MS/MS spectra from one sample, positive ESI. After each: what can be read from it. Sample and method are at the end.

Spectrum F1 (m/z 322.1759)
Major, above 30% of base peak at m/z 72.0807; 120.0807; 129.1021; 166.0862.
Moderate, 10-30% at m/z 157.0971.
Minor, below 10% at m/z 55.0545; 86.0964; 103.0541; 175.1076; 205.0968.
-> Tentatively Val-Gly-Phe, CC(C)C(N)C(=O)NCC(=O)NC(Cc1ccccc1)C(=O)O or a related isomer (C16H23N3O4, [M+H]+). Class: Polypeptides. Estimated probability 0.68. tR 3.8 min.
Chance of each structure for C16H23N3O4 [M+H]+: Val-Gly-Phe, CC(C)C(N)C(=O)NCC(=O)NC(Cc1ccccc1)C(=O)O: 68%; none of these: 32%
Peak assignments: 55.0545 C4H7+; 72.0807 C4H10N+; 120.0807 C8H10N+; 129.1021 C6H13N2O+; 157.0971 C7H13N2O2+; 166.0862 C9H12NO2+

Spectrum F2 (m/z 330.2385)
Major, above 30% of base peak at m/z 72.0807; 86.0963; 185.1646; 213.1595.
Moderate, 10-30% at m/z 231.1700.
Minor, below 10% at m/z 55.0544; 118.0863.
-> Tentatively Val-Val-Ile, CCC(C)C(NC(=O)C(NC(=O)C(N)C(C)C)C(C)C)C(=O)O or a related isomer (C16H31N3O4, [M+H]+). Estimated probability 0.52. tR 3.8 min.
Chance of each structure for C16H31N3O4 [M+H]+: Val-Val-Ile, CCC(C)C(NC(=O)C(NC(=O)C(N)C(C)C)C(C)C)C(=O)O: 21%; Val-Ile-Val, CCC(C)C(NC(=O)C(N)C(C)C)C(=O)NC(C(=O)O)C(C)C: 13%; none of these: 66%
Peak assignments: 55.0544 C4H7+; 72.0807 C4H10N+; 86.0963 C5H12N+; 185.1646 C10H21N2O+; 213.1595 C11H21N2O2+; 231.1700 C11H23N2O3+

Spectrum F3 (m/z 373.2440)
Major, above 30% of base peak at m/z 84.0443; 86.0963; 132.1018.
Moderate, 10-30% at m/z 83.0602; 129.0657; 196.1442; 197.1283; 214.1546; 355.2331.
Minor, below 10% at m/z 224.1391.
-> Tentatively Gln-Leu-Ile, CCC(C)C(NC(=O)C(CC(C)C)NC(=O)C(N)CCC(N)=O)C(=O)O or a related isomer (C17H32N4O5, [M+H]+). Estimated probability 0.52. tR 3.9 min.
Chance of each structure for C17H32N4O5 [M+H]+: Gln-Ile-Leu, CCC(C)C(NC(=O)C(N)CCC(N)=O)C(=O)NC(CC(C)C)C(=O)O: 8%; Gln-Leu-Ile, CCC(C)C(NC(=O)C(CC(C)C)NC(=O)C(N)CCC(N)=O)C(=O)O: 5%; Gln-Leu-Leu, CC(C)CC(NC(=O)C(CC(C)C)NC(=O)C(N)CCC(N)=O)C(=O)O: 5%; none of these: 82%
Peak assignments: 83.0602 C4H7N2+; 84.0443 C4H6NO+; 86.0963 C5H12N+; 129.0657 C5H9N2O2+; 132.1018 C6H14NO2+; 196.1442 C10H18N3O+; 197.1283 C10H17N2O2+; 214.1546 C10H20N3O2+; 224.1391 C11H18N3O2+; 355.2331 C17H31N4O4+

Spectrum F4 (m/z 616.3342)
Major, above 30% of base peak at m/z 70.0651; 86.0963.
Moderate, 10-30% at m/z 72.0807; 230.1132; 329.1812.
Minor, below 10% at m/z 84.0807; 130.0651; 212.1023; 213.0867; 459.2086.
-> By mass alone: 130.0651 C9H8N+, 86.0963 C5H12N+, 72.0807 C4H10N+, 70.0651 C4H8N+. Often a marker: 86.0963 (leucine or isoleucine immonium), 70.0651 (proline immonium); isomers are possible. tR 3.9 min.

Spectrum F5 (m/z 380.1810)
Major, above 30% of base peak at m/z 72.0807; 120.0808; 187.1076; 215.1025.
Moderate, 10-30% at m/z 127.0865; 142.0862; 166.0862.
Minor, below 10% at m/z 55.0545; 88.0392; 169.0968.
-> Tentatively Asp-Val-Phe, CC(C)C(NC(=O)C(N)CC(=O)O)C(=O)NC(Cc1ccccc1)C(=O)O or a related isomer (C18H25N3O6, [M+H]+). Class: Polypeptides. Estimated probability 0.69. tR 3.9 min.
Chance of each structure for C18H25N3O6 [M+H]+: Asp-Val-Phe, CC(C)C(NC(=O)C(N)CC(=O)O)C(=O)NC(Cc1ccccc1)C(=O)O: 69%; none of these: 31%
Peak assignments: 55.0545 C4H7+; 72.0807 C4H10N+; 88.0392 C3H6NO2+; 120.0808 C8H10N+; 127.0865 C6H11N2O+; 142.0862 C7H12NO2+; 166.0862 C9H12NO2+; 169.0968 C8H13N2O2+; 187.1076 C8H15N2O3+; 215.1025 C9H15N2O4+

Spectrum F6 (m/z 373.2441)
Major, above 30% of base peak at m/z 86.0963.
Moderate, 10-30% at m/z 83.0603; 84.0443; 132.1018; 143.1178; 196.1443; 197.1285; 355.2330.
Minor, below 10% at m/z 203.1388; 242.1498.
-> Tentatively Gln-Leu-Ile, CCC(C)C(NC(=O)C(CC(C)C)NC(=O)C(N)CCC(N)=O)C(=O)O or a related isomer (C17H32N4O5, [M+H]+). Estimated probability 0.52. tR 3.9 min.
Chance of each structure for C17H32N4O5 [M+H]+: Gln-Ile-Leu, CCC(C)C(NC(=O)C(N)CCC(N)=O)C(=O)NC(CC(C)C)C(=O)O: 8%; Gln-Leu-Ile, CCC(C)C(NC(=O)C(CC(C)C)NC(=O)C(N)CCC(N)=O)C(=O)O: 5%; Gln-Leu-Leu, CC(C)CC(NC(=O)C(CC(C)C)NC(=O)C(N)CCC(N)=O)C(=O)O: 5%; none of these: 82%
Peak assignments: 83.0603 C4H7N2+; 84.0443 C4H6NO+; 86.0963 C5H12N+; 132.1018 C6H14NO2+; 143.1178 C7H15N2O+; 196.1443 C10H18N3O+; 197.1285 C10H17N2O2+; 203.1388 C9H19N2O3+; 242.1498 C11H20N3O3+; 355.2330 C17H31N4O4+

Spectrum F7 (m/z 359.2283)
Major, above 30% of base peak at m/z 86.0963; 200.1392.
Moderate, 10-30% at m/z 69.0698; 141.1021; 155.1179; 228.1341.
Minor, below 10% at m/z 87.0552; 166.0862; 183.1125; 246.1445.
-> Tentatively Leu-Asn-Ile, CCC(C)C(NC(=O)C(CC(N)=O)NC(=O)C(N)CC(C)C)C(=O)O or a related isomer (C16H30N4O5, [M+H]+). Estimated probability 0.52. tR 3.9 min.
Chance of each structure for C16H30N4O5 [M+H]+: Leu-Asn-Ile, CCC(C)C(NC(=O)C(CC(N)=O)NC(=O)C(N)CC(C)C)C(=O)O: 17%; Ile-Asn-Ile, CCC(C)C(N)C(=O)NC(CC(N)=O)C(=O)NC(C(=O)O)C(C)CC: 12%; Ile-Asn-Leu, CCC(C)C(N)C(=O)NC(CC(N)=O)C(=O)NC(CC(C)C)C(=O)O: 7%; Leu-Asn-Leu, CC(C)CC(N)C(=O)NC(CC(N)=O)C(=O)NC(CC(C)C)C(=O)O: 6%; none of these: 58%
Peak assignments: 69.0698 C5H9+; 86.0963 C5H12N+; 87.0552 C3H7N2O+; 141.1021 C7H13N2O+; 155.1179 C8H15N2O+; 166.0862 C9H12NO2+; 183.1125 C9H15N2O2+; 200.1392 C9H18N3O2+; 228.1341 C10H18N3O3+; 246.1445 C10H20N3O4+

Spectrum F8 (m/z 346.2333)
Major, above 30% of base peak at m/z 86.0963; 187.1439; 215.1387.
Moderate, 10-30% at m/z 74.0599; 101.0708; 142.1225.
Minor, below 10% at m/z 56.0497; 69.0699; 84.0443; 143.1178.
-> Tentatively Thr-Leu-Ile, CCC(C)C(NC(=O)C(CC(C)C)NC(=O)C(N)C(C)O)C(=O)O or a related isomer (C16H31N3O5, [M+H]+). Class: Polypeptides. Estimated probability 0.52. tR 3.9 min.
Chance of each structure for C16H31N3O5 [M+H]+: Thr-Ile-Ile, CCC(C)C(NC(=O)C(NC(=O)C(N)C(C)O)C(C)CC)C(=O)O: 13%; Thr-Ile-Leu, CCC(C)C(NC(=O)C(N)C(C)O)C(=O)NC(CC(C)C)C(=O)O: 7%; Thr-Leu-Ile, CCC(C)C(NC(=O)C(CC(C)C)NC(=O)C(N)C(C)O)C(=O)O: 5%; none of these: 75%
Peak assignments: 56.0497 C3H6N+; 69.0699 C5H9+; 74.0599 C3H8NO+; 84.0443 C4H6NO+; 86.0963 C5H12N+; 101.0708 C4H9N2O+; 142.1225 C8H16NO+; 143.1178 C7H15N2O+; 187.1439 C9H19N2O2+; 215.1387 C10H19N2O3+

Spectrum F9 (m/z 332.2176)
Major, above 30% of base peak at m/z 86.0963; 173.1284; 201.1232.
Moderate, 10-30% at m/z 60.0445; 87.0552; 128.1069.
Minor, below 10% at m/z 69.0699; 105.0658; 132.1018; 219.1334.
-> Tentatively Ser-Ile-Leu, CCC(C)C(NC(=O)C(N)CO)C(=O)NC(CC(C)C)C(=O)O or a related isomer (C15H29N3O5, [M+H]+). Class: Carboxylic acids and derivatives. Estimated probability 0.51. tR 4.0 min.
Chance of each structure for C15H29N3O5 [M+H]+: Ser-Ile-Ile, CCC(C)C(NC(=O)C(NC(=O)C(N)CO)C(C)CC)C(=O)O: 16%; Ser-Ile-Leu, CCC(C)C(NC(=O)C(N)CO)C(=O)NC(CC(C)C)C(=O)O: 10%; Ser-Leu-Leu, CC(C)CC(NC(=O)C(CC(C)C)NC(=O)C(N)CO)C(=O)O: 4%; Ser-Leu-Ile, CCC(C)C(NC(=O)C(CC(C)C)NC(=O)C(N)CO)C(=O)O: 4%; none of these: 66%
Peak assignments: 60.0445 C2H6NO+; 69.0699 C5H9+; 86.0963 C5H12N+; 87.0552 C3H7N2O+; 128.1069 C7H14NO+; 132.1018 C6H14NO2+; 173.1284 C8H17N2O2+; 201.1232 C9H17N2O3+

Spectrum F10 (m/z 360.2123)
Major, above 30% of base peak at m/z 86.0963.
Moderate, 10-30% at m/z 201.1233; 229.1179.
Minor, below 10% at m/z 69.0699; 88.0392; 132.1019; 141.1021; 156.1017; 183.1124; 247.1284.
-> Tentatively Leu-Asp-Ile, CCC(C)C(NC(=O)C(CC(=O)O)NC(=O)C(N)CC(C)C)C(=O)O or a related isomer (C16H29N3O6, [M+H]+). Estimated probability 0.51. tR 4.0 min.
Chance of each structure for C16H29N3O6 [M+H]+: Ile-Asp-Ile, CCC(C)C(N)C(=O)NC(CC(=O)O)C(=O)NC(C(=O)O)C(C)CC: 13%; Leu-Asp-Ile, CCC(C)C(NC(=O)C(CC(=O)O)NC(=O)C(N)CC(C)C)C(=O)O: 8%; Ile-Asp-Leu, CCC(C)C(N)C(=O)NC(CC(=O)O)C(=O)NC(CC(C)C)C(=O)O: 6%; Leu-Asp-Leu, CC(C)CC(N)C(=O)NC(CC(=O)O)C(=O)NC(CC(C)C)C(=O)O: 6%; none of these: 67%
Peak assignments: 69.0699 C5H9+; 86.0963 C5H12N+; 88.0392 C3H6NO2+; 132.1019 C6H14NO2+; 183.1124 C9H15N2O2+; 201.1233 C9H17N2O3+; 229.1179 C10H17N2O4+; 247.1284 C10H19N2O5+

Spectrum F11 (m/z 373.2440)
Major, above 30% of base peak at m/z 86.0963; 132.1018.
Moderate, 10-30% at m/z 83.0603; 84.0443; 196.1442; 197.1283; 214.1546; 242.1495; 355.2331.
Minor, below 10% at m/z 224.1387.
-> Tentatively Gln-Leu-Ile, CCC(C)C(NC(=O)C(CC(C)C)NC(=O)C(N)CCC(N)=O)C(=O)O or a related isomer (C17H32N4O5, [M+H]+). Estimated probability 0.52. tR 4.0 min.
Chance of each structure for C17H32N4O5 [M+H]+: Gln-Ile-Leu, CCC(C)C(NC(=O)C(N)CCC(N)=O)C(=O)NC(CC(C)C)C(=O)O: 8%; Gln-Leu-Ile, CCC(C)C(NC(=O)C(CC(C)C)NC(=O)C(N)CCC(N)=O)C(=O)O: 5%; Gln-Leu-Leu, CC(C)CC(NC(=O)C(CC(C)C)NC(=O)C(N)CCC(N)=O)C(=O)O: 5%; none of these: 82%
Peak assignments: 83.0603 C4H7N2+; 84.0443 C4H6NO+; 86.0963 C5H12N+; 132.1018 C6H14NO2+; 196.1442 C10H18N3O+; 197.1283 C10H17N2O2+; 214.1546 C10H20N3O2+; 224.1387 C11H18N3O2+; 242.1495 C11H20N3O3+; 355.2331 C17H31N4O4+

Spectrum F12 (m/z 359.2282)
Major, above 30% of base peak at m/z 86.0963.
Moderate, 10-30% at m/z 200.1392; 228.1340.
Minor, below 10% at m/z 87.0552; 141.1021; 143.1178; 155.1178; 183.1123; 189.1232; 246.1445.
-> Tentatively Leu-Asn-Ile, CCC(C)C(NC(=O)C(CC(N)=O)NC(=O)C(N)CC(C)C)C(=O)O or a related isomer (C16H30N4O5, [M+H]+). Estimated probability 0.52. tR 4.0 min.
Chance of each structure for C16H30N4O5 [M+H]+: Leu-Asn-Ile, CCC(C)C(NC(=O)C(CC(N)=O)NC(=O)C(N)CC(C)C)C(=O)O: 17%; Ile-Asn-Ile, CCC(C)C(N)C(=O)NC(CC(N)=O)C(=O)NC(C(=O)O)C(C)CC: 12%; Ile-Asn-Leu, CCC(C)C(N)C(=O)NC(CC(N)=O)C(=O)NC(CC(C)C)C(=O)O: 7%; Leu-Asn-Leu, CC(C)CC(N)C(=O)NC(CC(N)=O)C(=O)NC(CC(C)C)C(=O)O: 6%; none of these: 58%
Peak assignments: 86.0963 C5H12N+; 87.0552 C3H7N2O+; 141.1021 C7H13N2O+; 143.1178 C7H15N2O+; 155.1178 C8H15N2O+; 183.1123 C9H15N2O2+; 189.1232 C8H17N2O3+; 200.1392 C9H18N3O2+; 228.1340 C10H18N3O3+; 246.1445 C10H20N3O4+

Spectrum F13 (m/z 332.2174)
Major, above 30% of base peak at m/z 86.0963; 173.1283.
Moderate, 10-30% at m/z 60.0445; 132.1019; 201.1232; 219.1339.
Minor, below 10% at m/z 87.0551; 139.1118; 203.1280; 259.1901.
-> Tentatively Leu-Ser-Ile, CCC(C)C(NC(=O)C(CO)NC(=O)C(N)CC(C)C)C(=O)O or a related isomer (C15H29N3O5, [M+H]+). Estimated probability 0.51. tR 4.0 min.
Chance of each structure for C15H29N3O5 [M+H]+: Ile-Ser-Ile, CCC(C)C(N)C(=O)NC(CO)C(=O)NC(C(=O)O)C(C)CC: 11%; Leu-Ser-Leu, CC(C)CC(N)C(=O)NC(CO)C(=O)NC(CC(C)C)C(=O)O: 6%; Ile-Ser-Leu, CCC(C)C(N)C(=O)NC(CO)C(=O)NC(CC(C)C)C(=O)O: 4%; Leu-Ser-Ile, CCC(C)C(NC(=O)C(CO)NC(=O)C(N)CC(C)C)C(=O)O: 4%; none of these: 75%
Peak assignments: 60.0445 C2H6NO+; 86.0963 C5H12N+; 87.0551 C3H7N2O+; 132.1019 C6H14NO2+; 139.1118 C9H15O+; 173.1283 C8H17N2O2+; 201.1232 C9H17N2O3+; 219.1339 C9H19N2O4+; 259.1901 C14H27O4+

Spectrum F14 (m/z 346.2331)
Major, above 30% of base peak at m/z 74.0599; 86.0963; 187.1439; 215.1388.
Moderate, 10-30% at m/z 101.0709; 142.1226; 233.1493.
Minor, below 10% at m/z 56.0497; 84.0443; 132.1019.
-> Tentatively Thr-Leu-Ile, CCC(C)C(NC(=O)C(CC(C)C)NC(=O)C(N)C(C)O)C(=O)O or a related isomer (C16H31N3O5, [M+H]+). Estimated probability 0.52. tR 4.0 min.
Chance of each structure for C16H31N3O5 [M+H]+: Thr-Ile-Ile, CCC(C)C(NC(=O)C(NC(=O)C(N)C(C)O)C(C)CC)C(=O)O: 13%; Thr-Ile-Leu, CCC(C)C(NC(=O)C(N)C(C)O)C(=O)NC(CC(C)C)C(=O)O: 7%; Thr-Leu-Ile, CCC(C)C(NC(=O)C(CC(C)C)NC(=O)C(N)C(C)O)C(=O)O: 5%; none of these: 75%
Peak assignments: 56.0497 C3H6N+; 74.0599 C3H8NO+; 84.0443 C4H6NO+; 86.0963 C5H12N+; 101.0709 C4H9N2O+; 132.1019 C6H14NO2+; 142.1226 C8H16NO+; 187.1439 C9H19N2O2+; 215.1388 C10H19N2O3+; 233.1493 C10H21N2O4+

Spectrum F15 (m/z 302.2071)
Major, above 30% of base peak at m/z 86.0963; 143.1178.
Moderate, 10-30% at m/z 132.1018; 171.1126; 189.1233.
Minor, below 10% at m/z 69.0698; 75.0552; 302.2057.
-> Tentatively Gly-Leu-Ile, CCC(C)C(NC(=O)C(CC(C)C)NC(=O)CN)C(=O)O or a related isomer (C14H27N3O4, [M+H]+). Estimated probability 0.50. tR 4.0 min.
Chance of each structure for C14H27N3O4 [M+H]+: Gly-Ile-Ile, CCC(C)C(NC(=O)C(NC(=O)CN)C(C)CC)C(=O)O: 17%; Gly-Leu-Ile, CCC(C)C(NC(=O)C(CC(C)C)NC(=O)CN)C(=O)O: 5%; Gly-Ile-Leu, CCC(C)C(NC(=O)CN)C(=O)NC(CC(C)C)C(=O)O: 4%; none of these: 74%
Peak assignments: 75.0552 C2H7N2O+; 86.0963 C5H12N+; 132.1018 C6H14NO2+; 143.1178 C7H15N2O+; 171.1126 C8H15N2O2+; 189.1233 C8H17N2O3+; 302.2057 C14H28N3O4+ (precursor)

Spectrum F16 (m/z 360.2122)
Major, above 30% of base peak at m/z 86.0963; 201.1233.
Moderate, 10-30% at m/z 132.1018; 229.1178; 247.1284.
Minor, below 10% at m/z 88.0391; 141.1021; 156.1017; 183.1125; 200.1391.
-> Tentatively Leu-Asp-Ile, CCC(C)C(NC(=O)C(CC(=O)O)NC(=O)C(N)CC(C)C)C(=O)O or a related isomer (C16H29N3O6, [M+H]+). Estimated probability 0.51. tR 4.0 min.
Chance of each structure for C16H29N3O6 [M+H]+: Ile-Asp-Ile, CCC(C)C(N)C(=O)NC(CC(=O)O)C(=O)NC(C(=O)O)C(C)CC: 13%; Leu-Asp-Ile, CCC(C)C(NC(=O)C(CC(=O)O)NC(=O)C(N)CC(C)C)C(=O)O: 8%; Ile-Asp-Leu, CCC(C)C(N)C(=O)NC(CC(=O)O)C(=O)NC(CC(C)C)C(=O)O: 6%; Leu-Asp-Leu, CC(C)CC(N)C(=O)NC(CC(=O)O)C(=O)NC(CC(C)C)C(=O)O: 6%; none of these: 67%
Peak assignments: 86.0963 C5H12N+; 88.0391 C3H6NO2+; 132.1018 C6H14NO2+; 141.1021 C7H13N2O+; 156.1017 C8H14NO2+; 183.1125 C9H15N2O2+; 200.1391 C9H18N3O2+; 201.1233 C9H17N2O3+; 229.1178 C10H17N2O4+; 247.1284 C10H19N2O5+

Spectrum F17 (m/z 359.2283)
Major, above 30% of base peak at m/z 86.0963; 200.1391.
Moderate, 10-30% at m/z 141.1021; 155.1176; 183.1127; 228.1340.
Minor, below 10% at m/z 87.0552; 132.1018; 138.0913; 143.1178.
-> Tentatively Asn-Leu-Ile, CCC(C)C(NC(=O)C(CC(C)C)NC(=O)C(N)CC(N)=O)C(=O)O or a related isomer (C16H30N4O5, [M+H]+). Class: Polypeptides. Estimated probability 0.52. tR 4.0 min.
Chance of each structure for C16H30N4O5 [M+H]+: Asn-Ile-Ile, CCC(C)C(NC(=O)C(NC(=O)C(N)CC(N)=O)C(C)CC)C(=O)O: 10%; Asn-Ile-Leu, CCC(C)C(NC(=O)C(N)CC(N)=O)C(=O)NC(CC(C)C)C(=O)O: 4%; Asn-Leu-Ile, CCC(C)C(NC(=O)C(CC(C)C)NC(=O)C(N)CC(N)=O)C(=O)O: 4%; none of these: 82%
Peak assignments: 86.0963 C5H12N+; 87.0552 C3H7N2O+; 132.1018 C6H14NO2+; 138.0913 C8H12NO+; 141.1021 C7H13N2O+; 143.1178 C7H15N2O+; 155.1176 C8H15N2O+; 183.1127 C9H15N2O2+; 200.1391 C9H18N3O2+; 228.1340 C10H18N3O3+

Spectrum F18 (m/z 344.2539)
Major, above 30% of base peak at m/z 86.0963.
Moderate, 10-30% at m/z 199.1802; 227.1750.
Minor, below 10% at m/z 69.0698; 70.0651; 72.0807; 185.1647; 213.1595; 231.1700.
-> Tentatively Leu-Ile-Val, CCC(C)C(NC(=O)C(N)CC(C)C)C(=O)NC(C(=O)O)C(C)C or a related isomer (C17H33N3O4, [M+H]+). Estimated probability 0.52. tR 4.1 min.
Chance of each structure for C17H33N3O4 [M+H]+: Ile-Ile-Val, CCC(C)C(N)C(=O)NC(C(=O)NC(C(=O)O)C(C)C)C(C)CC: 18%; Leu-Ile-Val, CCC(C)C(NC(=O)C(N)CC(C)C)C(=O)NC(C(=O)O)C(C)C: 7%; Ile-Leu-Val, CCC(C)C(N)C(=O)NC(CC(C)C)C(=O)NC(C(=O)O)C(C)C: 7%; Leu-Leu-Val, CC(C)CC(N)C(=O)NC(CC(C)C)C(=O)NC(C(=O)O)C(C)C: 5%; none of these: 63%
Peak assignments: 69.0698 C5H9+; 72.0807 C4H10N+; 86.0963 C5H12N+; 185.1647 C10H21N2O+; 199.1802 C11H23N2O+; 227.1750 C12H23N2O2+; 231.1700 C11H23N2O3+

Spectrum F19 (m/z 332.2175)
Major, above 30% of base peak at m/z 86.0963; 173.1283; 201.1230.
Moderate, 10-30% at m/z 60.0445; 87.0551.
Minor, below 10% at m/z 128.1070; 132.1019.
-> Tentatively Ser-Ile-Leu, CCC(C)C(NC(=O)C(N)CO)C(=O)NC(CC(C)C)C(=O)O or a related isomer (C15H29N3O5, [M+H]+). Class: Carboxylic acids and derivatives. Estimated probability 0.51. tR 4.1 min.
Chance of each structure for C15H29N3O5 [M+H]+: Ser-Ile-Ile, CCC(C)C(NC(=O)C(NC(=O)C(N)CO)C(C)CC)C(=O)O: 16%; Ser-Ile-Leu, CCC(C)C(NC(=O)C(N)CO)C(=O)NC(CC(C)C)C(=O)O: 10%; Ser-Leu-Leu, CC(C)CC(NC(=O)C(CC(C)C)NC(=O)C(N)CO)C(=O)O: 4%; Ser-Leu-Ile, CCC(C)C(NC(=O)C(CC(C)C)NC(=O)C(N)CO)C(=O)O: 4%; none of these: 66%
Peak assignments: 60.0445 C2H6NO+; 86.0963 C5H12N+; 87.0551 C3H7N2O+; 128.1070 C7H14NO+; 132.1019 C6H14NO2+; 173.1283 C8H17N2O2+; 201.1230 C9H17N2O3+

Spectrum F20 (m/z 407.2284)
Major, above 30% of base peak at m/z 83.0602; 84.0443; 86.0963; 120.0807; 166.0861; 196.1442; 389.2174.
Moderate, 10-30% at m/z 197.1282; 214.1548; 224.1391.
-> Tentatively Gln-Leu-Phe, CC(C)CC(NC(=O)C(N)CCC(N)=O)C(=O)NC(Cc1ccccc1)C(=O)O or a related isomer (C20H30N4O5, [M+H]+). Class: Polypeptides. Estimated probability 0.53. tR 4.1 min.
Chance of each structure for C20H30N4O5 [M+H]+: Gln-Leu-Phe, CC(C)CC(NC(=O)C(N)CCC(N)=O)C(=O)NC(Cc1ccccc1)C(=O)O: 22%; Gln-Ile-Phe, CCC(C)C(NC(=O)C(N)CCC(N)=O)C(=O)NC(Cc1ccccc1)C(=O)O: 7%; none of these: 71%
Peak assignments: 83.0602 C4H7N2+; 84.0443 C4H6NO+; 86.0963 C5H12N+; 120.0807 C8H10N+; 166.0861 C9H12NO2+; 196.1442 C10H18N3O+; 197.1282 C10H17N2O2+; 214.1548 C10H20N3O2+; 224.1391 C11H18N3O2+; 389.2174 C20H29N4O4+

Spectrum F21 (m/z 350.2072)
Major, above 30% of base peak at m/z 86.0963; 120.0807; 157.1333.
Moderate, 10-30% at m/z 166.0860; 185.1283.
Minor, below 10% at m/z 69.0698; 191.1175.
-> [M+H]+ of C18H27N3O4; probably Ile-Ala-Phe, CCC(C)C(N)C(=O)NC(C)C(=O)NC(Cc1ccccc1)C(=O)O or a near isomer. Class: Polypeptides. Estimated probability 0.73. tR 4.1 min.
Chance of each structure for C18H27N3O4 [M+H]+: Ile-Ala-Phe, CCC(C)C(N)C(=O)NC(C)C(=O)NC(Cc1ccccc1)C(=O)O: 73%; Leu-Ala-Phe, CC(C)CC(N)C(=O)NC(C)C(=O)NC(Cc1ccccc1)C(=O)O: 6%; none of these: 21%
Peak assignments: 69.0698 C5H9+; 86.0963 C5H12N+; 120.0807 C8H10N+; 157.1333 C8H17N2O+; 166.0860 C9H12NO2+; 185.1283 C9H17N2O2+; 191.1175 C11H15N2O+

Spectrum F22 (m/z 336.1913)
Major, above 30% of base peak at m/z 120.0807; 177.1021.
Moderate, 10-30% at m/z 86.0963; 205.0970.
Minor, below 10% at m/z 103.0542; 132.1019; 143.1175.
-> Likely formula C17H25N3O4 ([M+H]+, ion C17H26N3O4+). Estimated probability 1.00. tR 4.2 min.
Chance of each structure for C17H25N3O4 [M+H]+: Gly-Phe-Leu, CC(C)CC(NC(=O)C(Cc1ccccc1)NC(=O)CN)C(=O)O: 20%; Gly-Phe-Ile, CCC(C)C(NC(=O)C(Cc1ccccc1)NC(=O)CN)C(=O)O: 6%; Phe-Gly-Leu, CC(C)CC(NC(=O)CNC(=O)C(N)Cc1ccccc1)C(=O)O: 3%; none of these: 71%
Peak assignments: 86.0963 C5H12N+; 120.0807 C8H10N+; 132.1019 C6H14NO2+; 177.1021 C10H13N2O+; 205.0970 C11H13N2O2+

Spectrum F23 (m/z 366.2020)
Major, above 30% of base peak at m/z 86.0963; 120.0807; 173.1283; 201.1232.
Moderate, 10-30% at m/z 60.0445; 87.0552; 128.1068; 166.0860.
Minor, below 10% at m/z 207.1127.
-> Tentatively Ser-Leu-Phe, CC(C)CC(NC(=O)C(N)CO)C(=O)NC(Cc1ccccc1)C(=O)O or a related isomer (C18H27N3O5, [M+H]+). Class: Polypeptides. Estimated probability 0.53. tR 4.2 min.
Chance of each structure for C18H27N3O5 [M+H]+: Ser-Leu-Phe, CC(C)CC(NC(=O)C(N)CO)C(=O)NC(Cc1ccccc1)C(=O)O: 26%; Ser-Ile-Phe, CCC(C)C(NC(=O)C(N)CO)C(=O)NC(Cc1ccccc1)C(=O)O: 7%; none of these: 67%
Peak assignments: 60.0445 C2H6NO+; 86.0963 C5H12N+; 87.0552 C3H7N2O+; 120.0807 C8H10N+; 128.1068 C7H14NO+; 166.0860 C9H12NO2+; 173.1283 C8H17N2O2+; 201.1232 C9H17N2O3+

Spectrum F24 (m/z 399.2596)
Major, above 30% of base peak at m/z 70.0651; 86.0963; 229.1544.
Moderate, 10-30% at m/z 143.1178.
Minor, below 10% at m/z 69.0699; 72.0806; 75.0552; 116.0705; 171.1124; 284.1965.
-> Tentatively CCC(C)C(NC(=O)C1CCCN1C(=O)C(NC(=O)C(C)N)C(C)C)C(=O)O or a related isomer (C19H34N4O5, [M+H]+). Estimated probability 0.52. tR 4.2 min.
Chance of each structure for C19H34N4O5 [M+H]+: CCC(C)C(NC(=O)C1CCCN1C(=O)C(NC(=O)C(C)N)C(C)C)C(=O)O: 36%; CC(C)CC(NC(=O)C1CCCN1C(=O)C(NC(=O)C(C)N)C(C)C)C(=O)O (in silico): 3%; none of these: 61%
Peak assignments: 70.0651 C4H8N+; 86.0963 C5H12N+; 116.0705 C5H10NO2+; 143.1178 C7H15N2O+; 171.1124 C8H15N2O2+; 229.1544 C11H21N2O3+

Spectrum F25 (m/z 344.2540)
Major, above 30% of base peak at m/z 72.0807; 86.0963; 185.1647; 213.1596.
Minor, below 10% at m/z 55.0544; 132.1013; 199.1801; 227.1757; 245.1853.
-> Tentatively Val-Leu-Ile, CCC(C)C(NC(=O)C(CC(C)C)NC(=O)C(N)C(C)C)C(=O)O or a related isomer (C17H33N3O4, [M+H]+). Class: Polypeptides. Estimated probability 0.52. tR 4.2 min.
Chance of each structure for C17H33N3O4 [M+H]+: Val-Ile-Ile, CCC(C)C(NC(=O)C(NC(=O)C(N)C(C)C)C(C)CC)C(=O)O: 6%; Val-Ile-Leu, CCC(C)C(NC(=O)C(N)C(C)C)C(=O)NC(CC(C)C)C(=O)O: 4%; Val-Leu-Ile, CCC(C)C(NC(=O)C(CC(C)C)NC(=O)C(N)C(C)C)C(=O)O: 3%; none of these: 87%
Peak assignments: 55.0544 C4H7+; 72.0807 C4H10N+; 86.0963 C5H12N+; 185.1647 C10H21N2O+; 213.1596 C11H21N2O2+; 245.1853 C12H25N2O3+

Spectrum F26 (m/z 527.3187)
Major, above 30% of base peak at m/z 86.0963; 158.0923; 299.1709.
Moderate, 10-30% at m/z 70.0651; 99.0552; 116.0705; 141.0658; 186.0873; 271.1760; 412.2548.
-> Likely formula C24H42N6O7 ([M+H]+, ion C24H43N6O7+). Class: Polypeptides. Estimated probability 0.76. tR 4.2 min.
Peak assignments: 70.0651 C4H8N+; 86.0963 C5H12N+; 99.0552 C4H7N2O+; 116.0705 C5H10NO2+; 141.0658 C6H9N2O2+; 158.0923 C6H12N3O2+; 186.0873 C7H12N3O3+; 271.1760 C12H23N4O3+; 299.1709 C13H23N4O4+; 412.2548 C19H34N5O5+

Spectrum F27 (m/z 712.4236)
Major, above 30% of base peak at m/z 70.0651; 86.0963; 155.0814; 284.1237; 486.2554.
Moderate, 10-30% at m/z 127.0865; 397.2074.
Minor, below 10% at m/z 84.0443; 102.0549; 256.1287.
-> Likely formula C33H57N7O10 ([M+H]+, ion C33H58N7O10+). Estimated probability 0.86. tR 4.3 min.
Peak assignments: 70.0651 C4H8N+; 84.0443 C4H6NO+; 86.0963 C5H12N+; 102.0549 C4H8NO2+; 127.0865 C6H11N2O+; 155.0814 C7H11N2O2+; 256.1287 C11H18N3O4+; 284.1237 C12H18N3O5+; 486.2554 C21H36N5O8+

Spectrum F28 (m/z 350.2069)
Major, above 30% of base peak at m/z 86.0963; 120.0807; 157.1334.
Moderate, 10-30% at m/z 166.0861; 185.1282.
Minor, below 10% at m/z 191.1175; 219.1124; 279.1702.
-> [M+H]+ of C18H27N3O4; probably Ile-Ala-Phe, CCC(C)C(N)C(=O)NC(C)C(=O)NC(Cc1ccccc1)C(=O)O or a near isomer. Class: Polypeptides. Estimated probability 0.73. tR 4.3 min.
Chance of each structure for C18H27N3O4 [M+H]+: Ile-Ala-Phe, CCC(C)C(N)C(=O)NC(C)C(=O)NC(Cc1ccccc1)C(=O)O: 73%; Leu-Ala-Phe, CC(C)CC(N)C(=O)NC(C)C(=O)NC(Cc1ccccc1)C(=O)O: 6%; none of these: 21%
Peak assignments: 86.0963 C5H12N+; 120.0807 C8H10N+; 157.1334 C8H17N2O+; 166.0861 C9H12NO2+; 185.1282 C9H17N2O2+

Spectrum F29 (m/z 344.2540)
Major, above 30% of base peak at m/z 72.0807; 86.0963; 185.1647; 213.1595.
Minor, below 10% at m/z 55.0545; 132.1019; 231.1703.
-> Tentatively Val-Leu-Ile, CCC(C)C(NC(=O)C(CC(C)C)NC(=O)C(N)C(C)C)C(=O)O or a related isomer (C17H33N3O4, [M+H]+). Class: Polypeptides. Estimated probability 0.52. tR 4.3 min.
Chance of each structure for C17H33N3O4 [M+H]+: Val-Ile-Ile, CCC(C)C(NC(=O)C(NC(=O)C(N)C(C)C)C(C)CC)C(=O)O: 6%; Val-Ile-Leu, CCC(C)C(NC(=O)C(N)C(C)C)C(=O)NC(CC(C)C)C(=O)O: 4%; Val-Leu-Ile, CCC(C)C(NC(=O)C(CC(C)C)NC(=O)C(N)C(C)C)C(=O)O: 3%; none of these: 87%
Peak assignments: 55.0545 C4H7+; 72.0807 C4H10N+; 86.0963 C5H12N+; 185.1647 C10H21N2O+; 213.1595 C11H21N2O2+; 231.1703 C11H23N2O3+

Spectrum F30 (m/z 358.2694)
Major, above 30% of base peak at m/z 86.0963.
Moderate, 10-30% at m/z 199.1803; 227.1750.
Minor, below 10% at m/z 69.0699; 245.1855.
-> Likely formula C18H35N3O4 ([M+H]+, ion C18H36N3O4+). Estimated probability 0.99. tR 4.4 min.
Chance of each structure for C18H35N3O4 [M+H]+: Leu-leu-leu, CC(C)CC(N)C(=O)NC(CC(C)C)C(=O)NC(CC(C)C)C(=O)O: 15%; Ile-Ile-Ile, CCC(C)C(N)C(=O)NC(C(=O)NC(C(=O)O)C(C)CC)C(C)CC: 4%; none of these: 81%
Peak assignments: 69.0699 C5H9+; 86.0963 C5H12N+; 199.1803 C11H23N2O+; 227.1750 C12H23N2O2+; 245.1855 C12H25N2O3+

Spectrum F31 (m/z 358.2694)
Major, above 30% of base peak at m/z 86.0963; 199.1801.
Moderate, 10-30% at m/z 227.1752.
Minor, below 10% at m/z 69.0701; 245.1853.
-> Likely formula C18H35N3O4 ([M+H]+, ion C18H36N3O4+). Estimated probability 0.99. tR 4.4 min.
Chance of each structure for C18H35N3O4 [M+H]+: Leu-leu-leu, CC(C)CC(N)C(=O)NC(CC(C)C)C(=O)NC(CC(C)C)C(=O)O: 15%; Ile-Ile-Ile, CCC(C)C(N)C(=O)NC(C(=O)NC(C(=O)O)C(C)CC)C(C)CC: 4%; none of these: 81%
Peak assignments: 69.0701 C5H9+; 86.0963 C5H12N+; 199.1801 C11H23N2O+; 227.1752 C12H23N2O2+

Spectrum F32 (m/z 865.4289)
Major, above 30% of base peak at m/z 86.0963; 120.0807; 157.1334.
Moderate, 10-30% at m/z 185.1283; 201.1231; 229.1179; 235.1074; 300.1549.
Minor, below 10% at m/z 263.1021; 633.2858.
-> Tentative composition C39H61N8O14+. Estimated probability 0.65. tR 4.5 min.
Peak assignments: 86.0963 C5H12N+; 120.0807 C8H10N+; 157.1334 C8H17N2O+; 185.1283 C9H17N2O2+; 201.1231 C9H17N2O3+; 229.1179 C10H17N2O4+; 235.1074 C12H15N2O3+; 263.1021 C13H15N2O4+; 300.1549 C13H22N3O5+

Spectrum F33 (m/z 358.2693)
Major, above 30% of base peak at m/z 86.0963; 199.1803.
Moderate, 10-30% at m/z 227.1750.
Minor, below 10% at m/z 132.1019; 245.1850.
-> Likely formula C18H35N3O4 ([M+H]+, ion C18H36N3O4+). Estimated probability 0.99. tR 4.5 min.
Chance of each structure for C18H35N3O4 [M+H]+: Leu-leu-leu, CC(C)CC(N)C(=O)NC(CC(C)C)C(=O)NC(CC(C)C)C(=O)O: 15%; Ile-Ile-Ile, CCC(C)C(N)C(=O)NC(C(=O)NC(C(=O)O)C(C)CC)C(C)CC: 4%; none of these: 81%
Peak assignments: 86.0963 C5H12N+; 199.1803 C11H23N2O+; 227.1750 C12H23N2O2+; 245.1850 C12H25N2O3+

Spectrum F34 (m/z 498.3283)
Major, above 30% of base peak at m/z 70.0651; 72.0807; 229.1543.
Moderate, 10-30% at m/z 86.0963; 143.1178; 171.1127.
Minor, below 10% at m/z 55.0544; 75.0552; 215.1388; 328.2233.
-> Tentatively CCC(C)C(N)C(=O)NC(C(=O)N1CCCC1C(=O)NC(C(=O)NC(C)C(=O)O)C(C)C)C(C)C or a related isomer (C24H43N5O6, [M+H]+). Estimated probability 0.51. tR 4.5 min.
Peak assignments: 70.0651 C4H8N+; 72.0807 C4H10N+; 86.0963 C5H12N+; 143.1178 C7H15N2O+; 171.1127 C8H15N2O2+; 229.1543 C11H21N2O3+

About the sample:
Organism or sample type: Mus musculus
Acquired on: Q Exactive
Sample metadata: genotype: wild type; material: duodenum; extract: 70% methanol
Data set: BAAT knockout mouse metabolome
